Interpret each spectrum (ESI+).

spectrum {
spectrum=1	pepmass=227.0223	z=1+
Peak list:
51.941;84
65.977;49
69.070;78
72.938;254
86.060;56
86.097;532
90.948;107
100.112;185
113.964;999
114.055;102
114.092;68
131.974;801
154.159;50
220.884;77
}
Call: Reads as inorganic or metal-containing ion. A better scan would help confirm this. Retention time: 8.6 min.

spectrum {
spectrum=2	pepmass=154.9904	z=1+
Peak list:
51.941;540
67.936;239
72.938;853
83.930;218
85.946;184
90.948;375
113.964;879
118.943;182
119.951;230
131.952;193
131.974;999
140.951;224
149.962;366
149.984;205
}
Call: Reads as inorganic or metal-containing ion. Retention time: 8.5 min.

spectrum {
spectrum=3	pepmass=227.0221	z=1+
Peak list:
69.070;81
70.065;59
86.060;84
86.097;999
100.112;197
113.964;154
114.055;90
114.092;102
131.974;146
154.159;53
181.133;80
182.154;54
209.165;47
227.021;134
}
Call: Reads as inorganic or metal-containing ion. A better scan would help confirm this. Retention time: 8.1 min.

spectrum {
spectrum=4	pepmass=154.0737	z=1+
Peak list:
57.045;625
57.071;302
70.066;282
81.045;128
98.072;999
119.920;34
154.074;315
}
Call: Fragments with one fitting formula: 98.072 C4H8N3+, 81.045 C4H5N2+. No formula scored well. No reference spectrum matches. Retention time: 8.0 min.

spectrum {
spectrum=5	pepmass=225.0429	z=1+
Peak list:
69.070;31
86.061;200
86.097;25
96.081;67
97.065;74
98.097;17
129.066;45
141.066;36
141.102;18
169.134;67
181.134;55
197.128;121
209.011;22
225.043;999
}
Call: Fragments with one fitting formula: 97.065 C6H9O+, 86.061 C4H8NO+, 69.070 C5H9+. No formula scored well. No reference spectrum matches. Retention time: 8.2 min.

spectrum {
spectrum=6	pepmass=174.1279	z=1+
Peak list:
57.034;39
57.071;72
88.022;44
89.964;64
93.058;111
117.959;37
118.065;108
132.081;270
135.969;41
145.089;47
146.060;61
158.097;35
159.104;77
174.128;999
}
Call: Mass differences fit C3H6 to 132.081, C4H8 to 118.065. Tentatively 2,2,4-Trimethyl-1,2-dihydroquinoline, CC1=CC(C)(C)Nc2ccccc21 (C12H15N, [M+H]+). Retention time: 8.1 min.
Structure candidates for C12H15N [M+H]+, most likely first: 70% 2,2,4-Trimethyl-1,2-dihydroquinoline, CC1=CC(C)(C)Nc2ccccc21 | 6% 3-tert-butyl-1H-indole, CC(C)(C)c1c[nH]c2ccccc12 | 4% 2-tert-butyl-3H-indole, CC(C)(C)C1=Nc2ccccc2C1 | 20% something else

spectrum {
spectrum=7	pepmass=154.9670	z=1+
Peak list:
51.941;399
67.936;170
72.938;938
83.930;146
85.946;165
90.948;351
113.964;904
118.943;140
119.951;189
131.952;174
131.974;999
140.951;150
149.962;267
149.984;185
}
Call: Reads as inorganic or metal-containing ion. Retention time: 8.4 min.

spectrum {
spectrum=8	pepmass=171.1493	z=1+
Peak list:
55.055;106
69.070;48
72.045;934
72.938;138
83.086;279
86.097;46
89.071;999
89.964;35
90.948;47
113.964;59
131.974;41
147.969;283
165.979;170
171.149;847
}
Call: Tentatively 3-Cyclohexyl-1,1-dimethylurea, CN(C)C(=O)NC1CCCCC1 (C9H18N2O, [M+H]+). Retention time: 8.5 min.
Structure candidates for C9H18N2O [M+H]+, most likely first: 57% 3-Cyclohexyl-1,1-dimethylurea, CN(C)C(=O)NC1CCCCC1 | 43% something else

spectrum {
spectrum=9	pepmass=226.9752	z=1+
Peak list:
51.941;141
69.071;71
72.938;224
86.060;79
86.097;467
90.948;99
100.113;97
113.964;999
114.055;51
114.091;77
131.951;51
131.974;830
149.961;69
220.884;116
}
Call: Reads as inorganic or metal-containing ion. A better scan would help confirm this. Retention time: 8.6 min.

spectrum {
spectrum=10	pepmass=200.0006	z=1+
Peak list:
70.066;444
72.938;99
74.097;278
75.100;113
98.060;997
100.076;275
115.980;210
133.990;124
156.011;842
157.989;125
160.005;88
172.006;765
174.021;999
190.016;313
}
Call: Probably not a sample metabolite as such: iron adduct ion, FeC6H10NO3+. Retention time: 8.6 min.

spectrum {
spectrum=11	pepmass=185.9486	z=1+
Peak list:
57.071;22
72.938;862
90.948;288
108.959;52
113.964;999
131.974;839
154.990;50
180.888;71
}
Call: Reads as inorganic or metal-containing ion. Retention time: 8.7 min.

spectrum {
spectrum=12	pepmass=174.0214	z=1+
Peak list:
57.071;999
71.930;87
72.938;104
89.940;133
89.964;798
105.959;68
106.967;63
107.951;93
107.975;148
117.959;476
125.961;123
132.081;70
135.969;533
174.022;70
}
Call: Reads as inorganic or metal-containing ion. Retention time: 8.5 min.

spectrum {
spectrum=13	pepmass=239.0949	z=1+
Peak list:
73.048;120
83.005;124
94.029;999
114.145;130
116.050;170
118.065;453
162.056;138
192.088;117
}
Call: Fragments with one fitting formula: 118.065 C8H8N+, 116.050 C8H6N+, 94.029 C5H4NO+. Formula candidates: C12H16ClN2O+, score 0.54. Top candidate: [M+H]+ of C12H15ClN2O. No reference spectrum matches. Retention time: 8.1 min.

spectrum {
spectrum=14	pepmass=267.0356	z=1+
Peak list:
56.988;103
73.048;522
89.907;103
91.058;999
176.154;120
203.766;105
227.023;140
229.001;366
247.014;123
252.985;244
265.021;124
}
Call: Reads as metal adduct ion. A better scan would help confirm this. Retention time: 8.3 min.

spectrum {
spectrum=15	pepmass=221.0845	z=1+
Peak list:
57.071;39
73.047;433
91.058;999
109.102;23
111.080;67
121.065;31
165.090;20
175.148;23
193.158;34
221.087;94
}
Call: Reads as metal adduct ion. A better scan would help confirm this. Retention time: 8.2 min.

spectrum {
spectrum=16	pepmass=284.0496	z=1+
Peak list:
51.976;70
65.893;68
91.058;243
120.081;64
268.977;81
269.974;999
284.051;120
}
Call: Reads as inorganic or metal-containing ion. Retention time: 8.3 min.

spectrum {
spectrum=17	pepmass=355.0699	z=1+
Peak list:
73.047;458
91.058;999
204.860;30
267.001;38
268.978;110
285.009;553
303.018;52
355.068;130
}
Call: Reads as siloxane background ion. Retention time: 8.3 min.

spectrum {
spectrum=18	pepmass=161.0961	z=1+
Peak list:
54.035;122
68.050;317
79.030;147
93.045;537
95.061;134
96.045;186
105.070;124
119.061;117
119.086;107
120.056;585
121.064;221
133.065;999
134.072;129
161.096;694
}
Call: Mass differences fit C2H4 to 133.065, C2H2O to 119.086. Tentative composition C11H13O+. Retention time: 8.2 min.

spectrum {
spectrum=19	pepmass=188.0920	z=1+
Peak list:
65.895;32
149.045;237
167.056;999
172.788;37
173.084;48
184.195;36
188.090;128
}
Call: Reads as siloxane background ion. Retention time: 8.0 min.

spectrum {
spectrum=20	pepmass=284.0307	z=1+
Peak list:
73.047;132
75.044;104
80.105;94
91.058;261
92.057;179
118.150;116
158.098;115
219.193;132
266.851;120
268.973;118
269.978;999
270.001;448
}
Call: Reads as inorganic or metal-containing ion. A better scan would help confirm this. Retention time: 8.5 min.

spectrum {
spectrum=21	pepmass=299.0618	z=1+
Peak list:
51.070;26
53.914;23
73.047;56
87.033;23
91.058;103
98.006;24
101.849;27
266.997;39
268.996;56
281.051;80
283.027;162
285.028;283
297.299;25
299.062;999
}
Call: Reads as metal adduct ion. Retention time: 8.7 min.

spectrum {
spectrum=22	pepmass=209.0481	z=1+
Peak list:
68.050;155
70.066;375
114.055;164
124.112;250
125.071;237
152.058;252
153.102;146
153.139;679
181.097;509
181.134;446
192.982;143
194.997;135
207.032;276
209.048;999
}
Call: Reads as siloxane background ion. A better scan would help confirm this. Retention time: 8.6 min.

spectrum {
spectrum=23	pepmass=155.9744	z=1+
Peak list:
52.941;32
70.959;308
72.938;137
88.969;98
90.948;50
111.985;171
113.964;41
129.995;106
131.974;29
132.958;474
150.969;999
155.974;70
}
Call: Reads as inorganic or metal-containing ion. Retention time: 8.6 min.

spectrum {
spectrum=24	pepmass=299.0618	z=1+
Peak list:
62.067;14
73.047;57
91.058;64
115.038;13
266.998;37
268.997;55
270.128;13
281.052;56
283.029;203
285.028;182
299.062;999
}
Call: Reads as metal adduct ion. Retention time: 8.1 min.

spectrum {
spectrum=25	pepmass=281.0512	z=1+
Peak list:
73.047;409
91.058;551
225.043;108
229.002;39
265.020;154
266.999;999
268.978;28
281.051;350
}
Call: Reads as siloxane background ion. Retention time: 8.2 min.

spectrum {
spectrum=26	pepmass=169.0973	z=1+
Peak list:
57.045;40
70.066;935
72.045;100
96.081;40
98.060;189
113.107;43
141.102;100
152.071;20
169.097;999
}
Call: Mass differences fit CO to 141.102. Ion C8H13N2O2+, likely [M+H]+ of C8H12N2O2; structure open. Likely class: Carboxylic acids and derivatives. Retention time: 8.6 min.
Structure candidates for C8H12N2O2 [M+H]+, most likely first: 56% Cyclo(-Ala-Pro), CC1N=C(O)C2CCCN2C1=O | 44% something else

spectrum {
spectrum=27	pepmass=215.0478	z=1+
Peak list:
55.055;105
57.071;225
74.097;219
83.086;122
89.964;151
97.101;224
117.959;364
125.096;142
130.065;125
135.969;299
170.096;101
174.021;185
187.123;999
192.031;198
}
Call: Fragments with one fitting formula: 83.086 C6H11+. No formula scored well. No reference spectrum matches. Retention time: 8.5 min.

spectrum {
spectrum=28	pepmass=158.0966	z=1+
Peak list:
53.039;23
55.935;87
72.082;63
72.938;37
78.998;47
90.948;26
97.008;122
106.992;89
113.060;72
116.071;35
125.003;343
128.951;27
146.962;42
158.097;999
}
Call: No formula scored well. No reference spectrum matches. Retention time: 8.5 min.

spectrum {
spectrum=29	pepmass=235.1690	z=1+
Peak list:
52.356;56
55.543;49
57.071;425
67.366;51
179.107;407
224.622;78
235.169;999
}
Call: Mass differences fit C4H8 to 179.107. Tentatively 3,5-Ditert-butyl-4-hydroxybenzaldehyde, CC(C)(C)c1cc(C=O)cc(C(C)(C)C)c1O (C15H22O2, [M+H]+). Retention time: 8.7 min.
Structure candidates for C15H22O2 [M+H]+, most likely first: 59% 3,5-Ditert-butyl-4-hydroxybenzaldehyde, CC(C)(C)c1cc(C=O)cc(C(C)(C)C)c1O | 6% 3,5-Di-tert-butylsalicylaldehyde, CC(C)(C)c1cc(C=O)c(O)c(C(C)(C)C)c1 | 35% something else

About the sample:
Source: Bacillus subtilis
Treatment: asulam
Data set: ChemProp2-Xenobiotic Metabolism
Accession: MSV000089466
